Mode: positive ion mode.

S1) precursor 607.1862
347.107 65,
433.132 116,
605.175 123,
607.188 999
Ion formula probably C23H36NaO17+. This scan alone may not settle the call. Observed at 1.2 min.

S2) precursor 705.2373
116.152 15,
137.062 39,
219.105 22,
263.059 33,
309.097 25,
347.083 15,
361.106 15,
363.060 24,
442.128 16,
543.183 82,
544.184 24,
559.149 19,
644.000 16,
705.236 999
Ion formula C32H42NaO16+; adduct and structure open. Observed at 3.5 min.

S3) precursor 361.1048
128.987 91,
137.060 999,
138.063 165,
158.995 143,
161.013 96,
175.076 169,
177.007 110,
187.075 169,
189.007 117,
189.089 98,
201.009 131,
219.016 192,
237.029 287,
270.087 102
Formula: undetermined. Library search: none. Observed at 3.7 min.

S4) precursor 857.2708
127.039 135 C6H7O3+,
135.044 255 C8H7O2+,
145.049 377 C6H9O4+,
149.023 258 C8H5O3+,
163.060 143 C6H11O5+,
201.055 114 C12H9O3+,
231.065 135 C13H11O4+,
323.092 281 C19H15O5+,
335.091 352 C20H15O5+,
341.103 121 C19H17O6+,
353.102 992 C20H17O6+,
354.106 208,
371.113 999 C20H19O7+,
372.116 221
Tentatively O=C(c1ccc2c(c1)OCO2)C1COC(c2ccc3c(c2)OCO3)C1COC1OC(CO)C(OC2OC(CO)C(OC3OC(CO)C(O)C(O)C3O)C(O)C2O)C(O)C1O or a related isomer (C38H48O22, [M+H]+). Observed at 4.1 min.

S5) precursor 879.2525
145.050 66 C6H9O4+,
203.070 25 C12H11O3+,
233.082 27,
263.060 64 C6H15O11+,
367.082 24 C20H15O7+,
448.113 214 C23H21NaO8+•,
449.114 38,
450.108 22,
509.148 49 C18H30NaO15+,
525.112 125,
526.119 24,
876.257 26,
877.237 29,
879.255 999 C38H48NaO22+ precursor
Tentatively OCC1OC(OCC2OC(Oc3cc4c(cc3C3OCC5C(c6ccc7c(c6)OCO7)OCC35)OCO4)C(OC3OC(CO)C(O)C(O)C3O)C(O)C2O)C(O)C(O)C1O or a related isomer (C38H48O22, [M+Na]+). Observed at 4.2 min.
Candidates for C38H48O22 [M+Na]+, with the chance of each: OCC1OC(OCC2OC(Oc3cc4c(cc3C3OCC5C(c6ccc7c(c6)OCO7)OCC35)OCO4)C(OC3OC(CO)C(O)C(O)C3O)C(O)C2O)C(O)C(O)C1O: 11%; OCC1OC(OC2C(CO)OC(OC3C(CO)OC(Oc4cc5c(cc4C4OCC6C(c7ccc8c(c7)OCO8)OCC46)OCO5)C(O)C3O)C(O)C2O)C(O)C(O)C1O: 7%; OCC1OC(OCC2OC(Oc3cc4c(cc3C3OCC5C(c6ccc7c(c6)OCO7)OCC35)OCO4)C(O)C(OC3OC(CO)C(O)C(O)C3O)C2O)C(O)C(O)C1O: 6%; OCC1OC(OCC2OC(OCC3OC(Oc4cc5c(cc4C4OCC6C(c7ccc8c(c7)OCO8)OCC46)OCO5)C(O)C(O)C3O)C(O)C(O)C2O)C(O)C(O)C1O: 5%; OCC1OC(OCC2OC(Oc3cc(C4OCC5C(c6ccc7c(c6)OCO7)OCC45)cc4c3OCO4)C(OC3OC(CO)C(O)C(O)C3O)C(O)C2O)C(O)C(O)C1O: 3%; not listed: 68%

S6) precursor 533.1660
135.044 487 C8H7O2+,
149.024 999 C8H5O3+,
151.040 150 C8H7O3+,
157.065 171 C11H9O+,
173.058 138,
187.078 256,
201.052 116,
203.071 377 C12H11O3+,
282.054 95,
305.081 104 C19H13O4+,
317.076 125,
323.091 249 C19H15O5+,
335.092 177 C20H15O5+ loss of C6H14O7,
353.103 244 C20H17O6+ loss of C6H12O6
Tentatively OCC1OC(OC2OC(c3ccc4c(c3)OCO4)C3COC(c4ccc5c(c4)OCO5)C23)C(O)C(O)C1O or a related isomer (C26H28O12, [M+H]+). Observed at 4.4 min.
Candidates for C26H28O12 [M+H]+, with the chance of each: OCC1OC(OC2OC(c3ccc4c(c3)OCO4)C3COC(c4ccc5c(c4)OCO5)C23)C(O)C(O)C1O: 24%; Sesaminol glucoside, OCC1OC(Oc2cc3c(cc2C2OCC4C(c5ccc6c(c5)OCO6)OCC24)OCO3)C(O)C(O)C1O: 5%; not listed: 71%

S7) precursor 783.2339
135.044 999 C8H7O2+,
136.049 97,
173.059 887 C11H9O2+,
174.063 85,
185.060 283 C12H9O2+,
187.075 163 C12H11O2+,
203.070 751 C12H11O3+,
204.074 124,
215.070 466 C13H11O3+,
216.073 64,
231.064 56,
233.080 583 C13H13O4+,
234.084 173,
249.074 133
Ion formula probably C35H43O20+. Observed at 4.7 min.

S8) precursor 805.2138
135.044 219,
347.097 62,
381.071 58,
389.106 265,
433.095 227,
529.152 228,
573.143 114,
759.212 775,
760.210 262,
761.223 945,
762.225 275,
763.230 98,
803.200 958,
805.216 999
Ion formula probably C35H42NaO20+. Another ion of the same compound would help confirm this. Observed at 4.7 min.

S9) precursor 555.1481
135.044 96 C8H7O2+,
203.054 118 C6H12NaO6+,
203.075 70,
325.087 106,
392.086 68 C20H17NaO7+•,
555.146 999 C26H28NaO12+ precursor
Ion formula probably C26H28NaO12+. Observed at 4.9 min.
Candidates for C26H28O12 [M+Na]+, with the chance of each: OCC1OC(OC2OC(c3ccc4c(c3)OCO4)C3COC(c4ccc5c(c4)OCO5)C23)C(O)C(O)C1O: 23%; not listed: 77%

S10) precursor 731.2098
135.044 416 C8H7O2+,
173.059 193 C11H9O2+,
215.047 216 C14H8NaO+,
224.058 159,
233.065 272 C9H13O7+,
242.071 245 C16H11NaO+•,
299.075 158 C11H16NaO8+,
307.049 193,
313.074 107 C8H18NaO11+,
374.089 145,
377.100 999 C20H18NaO6+,
378.103 280,
395.111 205 C20H20NaO7+,
457.080 146
Ion formula probably C40H36NaO12+. Observed at 6.3 min.

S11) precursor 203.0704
105.034 62 C7H5O+ loss of C5H6O2,
115.054 285 C9H7+ loss of C3H4O3,
117.069 90 C9H9+ loss of C3H2O3,
127.055 46 C10H7+ loss of C2H4O3,
129.070 65 C10H9+ loss of C2H2O3,
135.044 999 C8H7O2+ loss of C4H4O,
136.046 63,
143.046 99,
145.067 46,
155.058 63,
157.061 43,
173.058 43,
185.060 102 C12H9O2+ loss of H2O
Likely formula C12H10O3 ([M+H]+, ion C12H11O3+). Observed at 6.6 min.

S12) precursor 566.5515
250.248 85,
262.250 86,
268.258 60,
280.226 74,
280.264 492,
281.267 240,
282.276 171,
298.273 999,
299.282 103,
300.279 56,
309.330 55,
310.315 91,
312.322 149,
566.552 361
Tentative formulas, best first: C36H72NO3+ (39% of fragment height). Top candidate: [M+H]+ of C36H71NO3. If C36H72NO3+: fragment formulas: 298.273 C18H36NO2+, 280.264 C18H34NO+. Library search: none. Observed at 9.3 min.

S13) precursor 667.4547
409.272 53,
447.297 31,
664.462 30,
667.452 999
Ion formula probably C34H68O10P+. Observed at 11.7 min.

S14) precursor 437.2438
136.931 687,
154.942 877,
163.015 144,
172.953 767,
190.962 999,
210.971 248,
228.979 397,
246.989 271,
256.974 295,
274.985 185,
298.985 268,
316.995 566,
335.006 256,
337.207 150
Formula: undetermined. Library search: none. Observed at 13.2 min.

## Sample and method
Source given for the study: food metagenome
Instrument: maXis
Extract: ethanol-water
Material: food
Method: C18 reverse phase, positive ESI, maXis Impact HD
Data set: GFOP - Food - Plate1-26;28
Tags: Food, Global FoodOmics, GFOP, Beverage
Accession: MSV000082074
